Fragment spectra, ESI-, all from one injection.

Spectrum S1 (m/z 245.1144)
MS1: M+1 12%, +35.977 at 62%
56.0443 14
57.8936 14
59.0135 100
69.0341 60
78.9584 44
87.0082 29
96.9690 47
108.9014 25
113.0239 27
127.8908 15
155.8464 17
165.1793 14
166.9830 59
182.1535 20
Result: Ion formula probably C10H17N2O5-. This spectrum alone may not be enough to confirm it. Some main peaks are unassigned, so the spectrum may be mixed. Observed at 6.8 min. Collision energy 35.

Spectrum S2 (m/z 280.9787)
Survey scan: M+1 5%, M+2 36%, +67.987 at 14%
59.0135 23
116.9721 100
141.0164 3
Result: Reads as salt cluster ion (C6H9O6ClNa3-). Estimated probability 0.95. Observed at 7.1 min. Collision energy 35.

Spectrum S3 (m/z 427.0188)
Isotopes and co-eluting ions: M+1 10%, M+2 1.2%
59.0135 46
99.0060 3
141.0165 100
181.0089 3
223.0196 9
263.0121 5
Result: Reads as salt cluster ion (C10H16O11Na5-). Estimated probability 0.88. Observed at 7.5 min. Collision energy 35.

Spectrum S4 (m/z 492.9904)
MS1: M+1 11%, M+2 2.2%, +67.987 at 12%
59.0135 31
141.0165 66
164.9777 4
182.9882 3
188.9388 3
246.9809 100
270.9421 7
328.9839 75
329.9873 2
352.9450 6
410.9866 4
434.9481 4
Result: Reads as inorganic or metal-containing ion. Estimated probability 0.80. Observed at 7.6 min. Collision energy 35.

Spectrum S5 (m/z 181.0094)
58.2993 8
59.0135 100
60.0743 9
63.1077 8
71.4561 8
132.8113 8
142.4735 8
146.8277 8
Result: Reads as salt cluster ion (C4H7O5Na2-). A better scan would help confirm this. Estimated probability 0.95. Observed at 8.3 min. Collision energy 35.

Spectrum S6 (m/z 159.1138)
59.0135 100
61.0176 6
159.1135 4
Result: Ion formula probably C7H15N2O2-. Estimated probability 0.78. The spectrum may be mixed. Observed at 8.3 min. Collision energy 35.
Assigned peaks: 159.1135: precursor; 59.0135: C2H3O2-

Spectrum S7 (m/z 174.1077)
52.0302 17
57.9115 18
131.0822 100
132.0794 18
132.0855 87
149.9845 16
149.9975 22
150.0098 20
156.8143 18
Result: Ion formula probably C6H13N4O2-. The selected precursor is its M+1 isotope peak. Observed at 8.6 min. Collision energy 35.

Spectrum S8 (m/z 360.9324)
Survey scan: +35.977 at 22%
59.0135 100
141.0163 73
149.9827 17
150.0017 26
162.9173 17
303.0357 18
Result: Formula candidates: C13H5BrF3O4-, score 0.17. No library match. Observed at 9.1 min. Collision energy 35.

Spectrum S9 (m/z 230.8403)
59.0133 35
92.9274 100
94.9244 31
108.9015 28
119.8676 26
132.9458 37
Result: Reads as inorganic or metal-containing ion. Estimated probability 0.65. The spectrum may be mixed. Observed at 21.1 min. Collision energy 35.

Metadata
Organism: Vibrio cholerae
Mass spectrometer: Thermo Fusion Orbitrap
Material: bacterial cells
Method: hilic neg
Strain: N16961 background
Run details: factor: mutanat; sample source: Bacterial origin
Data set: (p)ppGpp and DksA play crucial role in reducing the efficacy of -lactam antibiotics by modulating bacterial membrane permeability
